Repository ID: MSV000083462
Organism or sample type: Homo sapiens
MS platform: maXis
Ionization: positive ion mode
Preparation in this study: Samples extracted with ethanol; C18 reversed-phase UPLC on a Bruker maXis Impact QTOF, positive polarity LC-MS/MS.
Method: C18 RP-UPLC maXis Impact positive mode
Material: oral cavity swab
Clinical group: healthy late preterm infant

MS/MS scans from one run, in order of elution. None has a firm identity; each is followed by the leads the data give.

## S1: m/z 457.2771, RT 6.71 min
    457.277 (1.000) <precursor>
    455.298 (0.018)
    455.188 (0.045)
    454.193 (0.110)
    351.218 (0.012)
    332.154 (0.017)
    313.161 (0.025) <C14H26NaO6+>
    295.072 (0.011)
    285.070 (0.012)
    215.023 (0.014)
    179.004 (0.015)
    163.076 (0.065) <C10H11O2+>
    149.061 (0.047) <C9H9O2+>
    135.078 (0.013) <C7H12NaO+>
    125.098 (0.011) <C8H13O+>
    119.083 (0.013)
    109.098 (0.012)
    105.034 (0.097) <C7H5O+>
    95.086 (0.026) <C7H11+>
    89.061 (0.016) <C4H9O2+>
ID: Likely formula C22H42O8 ([M+Na]+, ion C22H42NaO8+).
Candidates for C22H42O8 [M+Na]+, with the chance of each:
  Bis[2-(2-butoxyethoxy)ethyl] hexandioate, CCCCOCCOCCOC(=O)CCCCC(=O)OCCOCCOCCCC, p=0.36
  bis[2-(2-butoxyethoxy)ethyl] 3-methylpentanedioate, CCCCOCCOCCOC(=O)CC(C)CC(=O)OCCOCCOCCCC, p=0.06
  bis[2-(2-butoxyethoxy)ethyl] 2,3-dimethylbutanedioate, CCCCOCCOCCOC(=O)C(C)C(C)C(=O)OCCOCCOCCCC, p=0.05
  something else, p=0.53

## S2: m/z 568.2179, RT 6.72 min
    453.345 (0.023)
    381.093 (0.024)
    341.263 (0.026)
    340.260 (0.127)
    295.238 (0.020)
    233.077 (0.021)
    228.179 (0.027)
    227.176 (0.226)
    199.180 (0.106)
    193.087 (0.098) <C11H13O3+>
    150.063 (0.095)
    149.060 (1.000) <C9H9O2+>
    105.034 (0.074) <C7H5O+>
    86.097 (0.055)
ID: Likely formula C30H30O10 ([M+NH4]+, ion C30H34NO10+). Likely class: Benzene and substituted derivatives. This scan alone may not settle the call.
Candidates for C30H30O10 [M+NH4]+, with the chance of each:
  O=C(OCCOCCOC(=O)c1ccccc1C(=O)OCCOCCOC(=O)c1ccccc1)c1ccccc1 (in silico), p=0.12
  O=C(OCCOCCOC(=O)c1ccc(C(=O)OCCOCCOC(=O)c2ccccc2)cc1)c1ccccc1 (in silico), p=0.05
  something else, p=0.83

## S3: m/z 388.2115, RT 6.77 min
    201.150 (0.041) <C11H21O3+>
    164.078 (0.125)
    163.076 (1.000) <C10H11O2+>
    105.034 (0.507) <C7H5O+>
ID: Best ion formula, uncertain: C22H30NO5+.

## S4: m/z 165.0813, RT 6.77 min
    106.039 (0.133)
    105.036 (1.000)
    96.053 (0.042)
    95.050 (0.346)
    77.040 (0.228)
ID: Best ion formula, uncertain: C10H11O2+. What was isolated is the M+2 isotope of that ion.

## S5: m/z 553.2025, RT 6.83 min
    553.203 (1.000) <precursor>
    551.334 (0.043)
    550.344 (0.045)
    503.145 (0.048)
    431.169 (0.179)
    415.078 (0.099)
    414.076 (0.144)
    381.198 (0.042)
    362.127 (0.062)
    335.016 (0.086)
    334.097 (0.051)
    334.013 (0.141)
    333.095 (0.253)
    328.059 (0.071)
    316.003 (0.090)
    311.052 (0.042)
    310.047 (0.041)
    293.211 (0.201)
    245.139 (0.081)
    229.990 (0.099)
    227.129 (0.191) <C12H19O4+>
    193.088 (0.065) <C11H13O3+>
    189.113 (0.043) <C9H17O4+>
    164.081 (0.086)
    163.075 (0.908)
    159.116 (0.040)
    150.064 (0.066)
    149.060 (0.528) <C9H9O2+>
    133.086 (0.105) <C6H13O3+>
    125.096 (0.060)
    107.086 (0.044) <C8H11+>
    106.037 (0.166)
    105.034 (0.662) <C7H5O+>
    95.048 (0.041)
    93.070 (0.045) <C7H9+>
    89.061 (0.041) <C4H9O2+>
ID: Best ion formula, uncertain: C28H34NaO10+. This scan alone may not settle the call.
Candidates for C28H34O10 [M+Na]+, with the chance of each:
  bis[2-(2-benzoyloxyethoxy)ethyl] hexanedioate, O=C(CCCCC(=O)OCCOCCOC(=O)c1ccccc1)OCCOCCOC(=O)c1ccccc1, p=0.26
  something else, p=0.74

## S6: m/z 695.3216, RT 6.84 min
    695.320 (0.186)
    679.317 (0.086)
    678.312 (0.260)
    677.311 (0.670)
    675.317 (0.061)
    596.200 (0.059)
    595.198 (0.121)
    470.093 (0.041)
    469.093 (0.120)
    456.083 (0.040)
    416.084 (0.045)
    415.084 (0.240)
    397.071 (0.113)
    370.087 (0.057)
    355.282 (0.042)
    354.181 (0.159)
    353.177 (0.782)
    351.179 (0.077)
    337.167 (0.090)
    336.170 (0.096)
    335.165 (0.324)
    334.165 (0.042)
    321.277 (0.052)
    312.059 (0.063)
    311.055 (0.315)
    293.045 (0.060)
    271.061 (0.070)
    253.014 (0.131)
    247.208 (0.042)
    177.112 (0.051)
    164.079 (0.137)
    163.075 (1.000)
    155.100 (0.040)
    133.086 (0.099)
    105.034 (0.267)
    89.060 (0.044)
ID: Neutral losses: H2O to 677.311. Tentative formulas, best first: C42H47O9+ (score 0.73, explains 93%); C37H47N2O11+ (score 0.09, explains 95%). Top candidate: [M+H]+ of C42H46O9. Assuming C42H47O9+: fragment formulas: 677.311 C42H45O8+, 595.198 C35H31O9+, 469.093 C27H17O8+, 415.084 C24H15O7+, 397.071 C24H13O6+, 353.177 C22H25O4+, 337.167 C18H25O6+, 335.165 C22H23O3+, 311.055 C17H11O6+, 293.045 C17H9O5+, 271.061 C15H11O5+, 247.208 C17H27O+, 163.075 C10H11O2+, 105.034 C7H5O+.

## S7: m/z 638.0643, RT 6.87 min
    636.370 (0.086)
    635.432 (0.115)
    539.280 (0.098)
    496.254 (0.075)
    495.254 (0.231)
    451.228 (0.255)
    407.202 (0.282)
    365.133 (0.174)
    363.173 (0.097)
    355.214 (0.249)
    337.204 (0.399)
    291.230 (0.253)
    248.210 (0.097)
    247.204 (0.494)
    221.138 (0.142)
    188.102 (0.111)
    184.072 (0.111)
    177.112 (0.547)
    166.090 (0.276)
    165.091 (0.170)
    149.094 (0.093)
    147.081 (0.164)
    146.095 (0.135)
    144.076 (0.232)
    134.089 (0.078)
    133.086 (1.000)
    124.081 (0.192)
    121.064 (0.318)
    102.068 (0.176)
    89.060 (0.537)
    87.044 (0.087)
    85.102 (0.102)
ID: Low-mass fragments fit 89.060 C4H9O2+, 87.044 C4H7O2+, 85.102 C6H13+. Possible markers: 89.060 (polyethylene glycol unit).

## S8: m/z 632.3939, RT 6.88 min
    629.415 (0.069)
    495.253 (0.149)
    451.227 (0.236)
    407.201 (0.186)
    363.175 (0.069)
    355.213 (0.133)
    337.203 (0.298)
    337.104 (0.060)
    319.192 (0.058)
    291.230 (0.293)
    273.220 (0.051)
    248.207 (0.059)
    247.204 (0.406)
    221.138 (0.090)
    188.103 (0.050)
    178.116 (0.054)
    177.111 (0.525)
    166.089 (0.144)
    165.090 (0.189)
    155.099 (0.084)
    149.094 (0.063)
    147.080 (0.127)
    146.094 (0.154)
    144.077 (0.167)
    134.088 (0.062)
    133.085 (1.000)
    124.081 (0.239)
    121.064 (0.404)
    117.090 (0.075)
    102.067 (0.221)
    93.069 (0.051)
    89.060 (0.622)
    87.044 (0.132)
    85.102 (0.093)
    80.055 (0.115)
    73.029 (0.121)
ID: Low-mass fragments fit 89.060 C4H9O2+, 87.044 C4H7O2+, 85.102 C6H13+, 73.029 C3H5O2+. Possible markers: 89.060 (polyethylene glycol unit).
